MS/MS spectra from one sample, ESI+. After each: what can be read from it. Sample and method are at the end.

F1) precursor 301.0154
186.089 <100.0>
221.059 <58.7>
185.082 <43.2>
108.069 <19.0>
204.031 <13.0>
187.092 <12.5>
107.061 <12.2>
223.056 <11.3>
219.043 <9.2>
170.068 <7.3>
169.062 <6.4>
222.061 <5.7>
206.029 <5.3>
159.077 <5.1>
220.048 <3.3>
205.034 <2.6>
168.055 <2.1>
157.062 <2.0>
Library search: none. No confident formula. Mass differences fit SO3 to 221.059. RT = 37 s

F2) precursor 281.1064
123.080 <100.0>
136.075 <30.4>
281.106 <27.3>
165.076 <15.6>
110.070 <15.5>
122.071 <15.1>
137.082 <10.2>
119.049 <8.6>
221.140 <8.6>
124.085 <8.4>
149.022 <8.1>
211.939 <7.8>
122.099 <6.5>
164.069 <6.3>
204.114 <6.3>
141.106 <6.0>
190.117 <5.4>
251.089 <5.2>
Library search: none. No confident formula. By mass alone: 137.082 C6H9N4+, 136.075 C8H10NO+, 123.080 C8H11O+, 122.071 C6H8N3+. Commonly read as 136.075 (tyrosine immonium), though other structures fit. RT = 37 s

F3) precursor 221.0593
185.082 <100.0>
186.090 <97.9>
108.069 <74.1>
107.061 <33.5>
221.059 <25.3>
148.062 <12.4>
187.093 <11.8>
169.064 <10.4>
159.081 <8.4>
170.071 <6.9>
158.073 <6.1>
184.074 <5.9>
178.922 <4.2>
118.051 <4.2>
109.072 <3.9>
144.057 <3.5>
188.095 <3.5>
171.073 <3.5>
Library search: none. No confident formula. By mass alone: 170.071 C10H8N3+, 148.062 C6H6N5+. RT = 47 s

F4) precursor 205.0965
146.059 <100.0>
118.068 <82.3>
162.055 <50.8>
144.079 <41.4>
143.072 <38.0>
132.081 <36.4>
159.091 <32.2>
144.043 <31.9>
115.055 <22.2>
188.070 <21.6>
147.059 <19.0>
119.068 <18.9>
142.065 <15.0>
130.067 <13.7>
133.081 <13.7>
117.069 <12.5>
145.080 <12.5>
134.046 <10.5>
[M+H]+ of C11H12N2O2; best candidate, uncertain: Tryptophan, NC(Cc1c[nH]c2ccccc12)C(=O)O. RT = 57 s

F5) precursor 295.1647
136.076 <100.0> <C8H10NO+>
97.992 <20.7>
91.056 <17.5>
195.111 <12.4>
117.960 <11.2>
137.081 <10.9>
119.050 <10.2>
145.028 <9.6> <C9H5O2+>
135.949 <9.5>
157.014 <8.9>
129.083 <8.6>
185.971 <8.2>
159.114 <7.9> <C7H15N2O2+>
169.959 <7.7>
203.058 <7.7>
174.080 <7.6>
160.075 <7.5> <C10H10NO+>
150.037 <7.3>
Ion formula probably C15H23N2O4+. RT = 140 s

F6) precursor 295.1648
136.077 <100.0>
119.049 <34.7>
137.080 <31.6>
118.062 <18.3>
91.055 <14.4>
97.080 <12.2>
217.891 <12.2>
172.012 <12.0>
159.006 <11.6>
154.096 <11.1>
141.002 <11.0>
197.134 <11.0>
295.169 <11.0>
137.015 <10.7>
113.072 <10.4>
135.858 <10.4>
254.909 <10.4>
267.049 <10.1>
Ion formula C15H23N2O4+; adduct and structure open. This scan alone may not settle the call. Some main peaks are unassigned, so the spectrum may be mixed. RT = 141 s

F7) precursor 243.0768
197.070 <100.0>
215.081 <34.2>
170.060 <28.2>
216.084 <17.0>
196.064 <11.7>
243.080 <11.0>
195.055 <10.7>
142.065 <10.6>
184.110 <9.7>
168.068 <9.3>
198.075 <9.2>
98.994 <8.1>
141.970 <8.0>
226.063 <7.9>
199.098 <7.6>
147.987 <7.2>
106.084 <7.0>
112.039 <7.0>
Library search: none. No confident formula. Mass differences fit CO to 215.081. By mass alone: 142.065 C10H8N+. RT = 154 s

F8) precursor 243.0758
197.071 <100.0> <C12H9N2O+>
215.082 <77.4>
170.060 <35.4> <C11H8NO+>
198.079 <20.1> <C12H10N2O+•>
179.055 <15.1>
216.084 <12.6>
196.057 <11.0>
176.935 <9.5>
144.062 <8.8>
142.067 <8.6>
120.087 <8.4>
155.060 <7.6> <C10H7N2+>
200.078 <7.6>
152.043 <7.4>
225.114 <7.4>
97.935 <7.2>
156.042 <7.2>
106.002 <7.1>
C13H11N2O3+; most likely C13H10N2O3 as [M+H]+. No structure assigned. This scan alone may not settle the call. RT = 156 s

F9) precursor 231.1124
158.096 <100.0> <C11H12N+>
143.072 <60.4> <C10H9N+•>
168.080 <41.2> <C12H10N+>
130.065 <23.3> <C9H8N+ indolylmethyl (quinolinium)>
156.080 <17.3> <C11H10N+>
144.080 <16.5> <C10H10N+>
157.091 <13.9>
154.065 <12.8> <C11H8N+>
159.100 <12.5>
155.076 <10.0>
118.066 <9.9>
141.077 <9.6>
146.058 <8.9>
132.081 <8.8> <C9H10N+>
131.070 <8.7>
129.070 <8.4> <C10H9+>
169.086 <8.0>
172.070 <8.0>
Likely Tetrahydroharman-3-carboxylic acid, CC1NC(C(=O)O)Cc2c1[nH]c1ccccc21 (C13H14N2O2, [M+H]+). RT = 162 s.
Chance of each structure for C13H14N2O2 [M+H]+: Tetrahydroharman-3-carboxylic acid, CC1NC(C(=O)O)Cc2c1[nH]c1ccccc21 (0.70); CC1c2c([nH]c3ccccc23)CNC1C(=O)O (0.04); other (0.26)

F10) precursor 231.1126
158.097 <100.0> <C11H12N+>
143.073 <64.9> <C10H9N+•>
168.081 <24.7> <C12H10N+>
154.066 <21.1>
156.079 <19.1>
130.064 <17.1>
159.102 <15.4>
146.061 <15.3>
144.078 <14.7>
157.087 <12.7>
115.053 <10.1> <C9H7+>
133.088 <9.8>
168.107 <9.4>
170.092 <8.4>
145.084 <8.3>
118.067 <7.5>
167.068 <7.3>
188.071 <7.1> <C11H10NO2+>
Likely Tetrahydroharman-3-carboxylic acid, CC1NC(C(=O)O)Cc2c1[nH]c1ccccc21 (C13H14N2O2, [M+H]+). Class: Harmala alkaloids. This scan alone may not settle the call. RT = 164 s.
Chance of each structure for C13H14N2O2 [M+H]+: Tetrahydroharman-3-carboxylic acid, CC1NC(C(=O)O)Cc2c1[nH]c1ccccc21 (0.80); other (0.20)

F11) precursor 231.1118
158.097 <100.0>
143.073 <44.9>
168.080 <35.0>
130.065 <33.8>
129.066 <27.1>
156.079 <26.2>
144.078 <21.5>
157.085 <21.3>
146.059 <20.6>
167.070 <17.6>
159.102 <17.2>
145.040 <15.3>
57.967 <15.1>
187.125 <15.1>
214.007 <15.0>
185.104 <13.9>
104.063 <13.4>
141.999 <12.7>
Ion formula C13H15N2O2+; adduct and structure open. RT = 176 s

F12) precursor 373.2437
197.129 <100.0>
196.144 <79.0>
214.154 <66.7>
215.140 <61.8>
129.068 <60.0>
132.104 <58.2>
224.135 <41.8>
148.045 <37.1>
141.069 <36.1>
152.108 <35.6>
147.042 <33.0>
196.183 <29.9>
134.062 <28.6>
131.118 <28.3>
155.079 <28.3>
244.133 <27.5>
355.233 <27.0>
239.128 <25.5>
Ion formula C17H33N4O5+; adduct and structure open. This scan alone may not settle the call. RT = 206 s

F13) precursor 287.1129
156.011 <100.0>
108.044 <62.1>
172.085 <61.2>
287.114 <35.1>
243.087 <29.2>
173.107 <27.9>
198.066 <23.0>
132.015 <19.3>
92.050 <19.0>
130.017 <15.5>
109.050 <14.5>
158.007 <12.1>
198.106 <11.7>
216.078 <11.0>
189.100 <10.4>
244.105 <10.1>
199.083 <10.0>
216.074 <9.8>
Ion formula probably C14H15N4O3+. This scan alone may not settle the call. RT = 212 s

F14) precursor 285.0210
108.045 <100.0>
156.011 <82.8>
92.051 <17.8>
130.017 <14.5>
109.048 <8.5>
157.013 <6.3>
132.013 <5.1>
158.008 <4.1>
Likely Sulfachloropyridazine, Nc1ccc(S(=O)(=O)Nc2ccc(Cl)nn2)cc1 (C10H9ClN4O2S, [M+H]+). RT = 215 s

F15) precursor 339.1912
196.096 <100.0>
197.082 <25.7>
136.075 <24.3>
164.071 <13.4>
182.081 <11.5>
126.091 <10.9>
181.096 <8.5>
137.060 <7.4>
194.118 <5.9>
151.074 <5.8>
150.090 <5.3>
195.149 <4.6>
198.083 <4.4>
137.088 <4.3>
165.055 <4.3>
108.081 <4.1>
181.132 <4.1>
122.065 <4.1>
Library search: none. No confident formula. By mass alone: 137.060 C8H9O2+, 136.075 C8H10NO+, 126.091 C7H12NO+. Commonly read as 136.075 (tyrosine immonium), though other structures fit. RT = 220 s

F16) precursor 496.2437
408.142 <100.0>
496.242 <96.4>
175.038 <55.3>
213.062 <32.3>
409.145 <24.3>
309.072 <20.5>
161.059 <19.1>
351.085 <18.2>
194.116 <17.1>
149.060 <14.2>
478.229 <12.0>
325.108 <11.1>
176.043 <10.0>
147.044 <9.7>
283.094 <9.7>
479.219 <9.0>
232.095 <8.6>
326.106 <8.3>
C27H34N3O6+; most likely C27H33N3O6 as [M+H]+. No structure assigned. RT = 224 s

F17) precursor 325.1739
164.070 <100.0> <C9H10NO2+>
136.075 <55.7> <C8H10NO+>
182.081 <16.1> <C9H12NO3+>
165.073 <9.7>
124.076 <8.0> <C7H10NO+>
126.092 <4.7> <C7H12NO+>
137.080 <3.7>
110.070 <3.4>
136.101 <3.2>
145.027 <3.1>
264.146 <2.8>
224.011 <2.7>
193.098 <2.5>
174.025 <2.4>
150.098 <2.3>
198.125 <2.2>
157.111 <2.1>
188.124 <2.1>
Ion formula probably C16H25N2O5+. This spectrum alone may not be enough to confirm it. RT = 225 s

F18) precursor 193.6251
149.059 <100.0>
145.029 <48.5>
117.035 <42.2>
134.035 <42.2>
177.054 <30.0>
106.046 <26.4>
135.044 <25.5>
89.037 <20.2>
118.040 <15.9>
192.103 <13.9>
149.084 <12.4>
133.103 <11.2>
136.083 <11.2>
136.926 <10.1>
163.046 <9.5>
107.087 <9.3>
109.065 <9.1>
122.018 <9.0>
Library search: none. No confident formula. RT = 228 s

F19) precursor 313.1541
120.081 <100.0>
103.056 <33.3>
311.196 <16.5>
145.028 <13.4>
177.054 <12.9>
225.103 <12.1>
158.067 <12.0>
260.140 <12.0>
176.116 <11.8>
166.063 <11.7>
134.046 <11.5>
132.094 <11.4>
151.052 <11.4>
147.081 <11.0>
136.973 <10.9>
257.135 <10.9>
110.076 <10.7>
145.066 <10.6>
C18H21N2O3+; most likely C18H20N2O3 as [M+H]+. No structure assigned. RT = 229 s

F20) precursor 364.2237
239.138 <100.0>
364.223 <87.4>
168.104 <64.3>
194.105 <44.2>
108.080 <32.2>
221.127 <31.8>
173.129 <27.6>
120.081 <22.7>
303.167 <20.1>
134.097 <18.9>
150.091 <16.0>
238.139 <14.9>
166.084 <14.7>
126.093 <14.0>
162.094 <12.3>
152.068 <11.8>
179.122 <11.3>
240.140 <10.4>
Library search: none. No confident formula. By mass alone: 150.091 C9H12NO+, 120.081 C8H10N+, 108.080 C7H10N+. Commonly read as 120.081 (phenylalanine immonium), though other structures fit. RT = 239 s

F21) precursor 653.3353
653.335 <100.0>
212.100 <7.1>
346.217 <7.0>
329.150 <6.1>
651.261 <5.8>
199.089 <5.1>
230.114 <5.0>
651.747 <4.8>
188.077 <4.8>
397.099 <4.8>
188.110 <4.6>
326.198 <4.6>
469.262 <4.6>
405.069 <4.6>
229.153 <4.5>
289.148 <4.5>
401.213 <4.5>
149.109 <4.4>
Ion formula probably C28H54NaO15+. Another ion of the same compound would help confirm this. RT = 243 s

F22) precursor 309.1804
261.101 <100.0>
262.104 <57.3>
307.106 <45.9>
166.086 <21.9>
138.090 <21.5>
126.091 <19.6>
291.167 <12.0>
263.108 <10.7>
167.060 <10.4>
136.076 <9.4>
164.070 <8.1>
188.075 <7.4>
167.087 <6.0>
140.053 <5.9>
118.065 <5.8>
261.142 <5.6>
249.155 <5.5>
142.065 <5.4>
Ion formula C16H25N2O4+; adduct and structure open. This scan alone may not settle the call. Some main peaks are unassigned, so the spectrum may be mixed. RT = 251 s

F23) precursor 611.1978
303.087 <100.0> <C16H15O6+>
153.019 <19.7> <C7H5O4+>
304.089 <16.7>
177.054 <15.3> <C10H9O3+>
195.029 <8.7> <C9H7O5+>
263.052 <8.2>
305.093 <6.2>
129.058 <5.1>
219.029 <4.6> <C11H7O5+>
369.102 <3.7>
179.037 <3.5>
301.076 <3.4>
315.086 <3.3>
154.025 <2.9>
281.066 <2.8>
180.044 <2.8>
465.143 <2.7>
151.038 <2.6>
Tentatively Hesperidin, COc1ccc(C2CC(=O)c3c(O)cc(OC4OC(COC5OC(C)C(O)C(O)C5O)C(O)C(O)C4O)cc3O2)cc1O or a related isomer (C28H34O15, [M+H]+). RT = 272 s.
Chance of each structure for C28H34O15 [M+H]+: Hesperidin, COc1ccc(C2CC(=O)c3c(O)cc(OC4OC(COC5OC(C)C(O)C(O)C5O)C(O)C(O)C4O)cc3O2)cc1O (0.51); Neohesperidin, COc1ccc(C2CC(=O)c3c(O)cc(OC4OC(CO)C(O)C(O)C4OC4OC(C)C(O)C(O)C4O)cc3O2)cc1O (0.15); other (0.34)

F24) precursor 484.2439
359.161 <100.0> <C19H23N2O5+>
194.105 <85.7> <C10H14N2O2+•>
484.245 <78.3> <C26H34N3O6+ precursor>
341.148 <47.2>
313.154 <46.8> <C18H21N2O3+>
168.100 <39.1>
136.075 <33.5> <C8H10NO+>
342.152 <31.1>
180.097 <29.3> <C5H14N3O4+>
438.238 <27.6> <C25H32N3O4+>
205.094 <25.2>
197.132 <24.7> <C15H17+>
360.163 <23.9>
150.092 <22.9> <C9H12NO+>
303.175 <22.7> <C22H23O+>
427.139 <22.5>
358.156 <22.1> <C24H22O3+•>
129.104 <21.7>
Ion formula probably C26H34N3O6+. This scan alone may not settle the call. RT = 273 s

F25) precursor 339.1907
164.071 <100.0> <C9H10NO2+>
136.076 <41.1> <C8H10NO+>
182.081 <16.3> <C9H12NO3+>
165.074 <6.2>
122.063 <3.7>
126.093 <3.7>
137.080 <3.7>
138.090 <2.9>
205.103 <2.4>
124.077 <2.2>
135.093 <2.1>
Ion formula probably C17H27N2O5+. Another ion of the same compound would help confirm this. RT = 275 s

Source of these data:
Species: Homo sapiens
Instrument: maXis
Study design: MS/MS data were collected from human stool samples in a time course study.
Method: maXis instrument, MS/MS
Material: stool
Study: Human Stool Study from Human Stool
MassIVE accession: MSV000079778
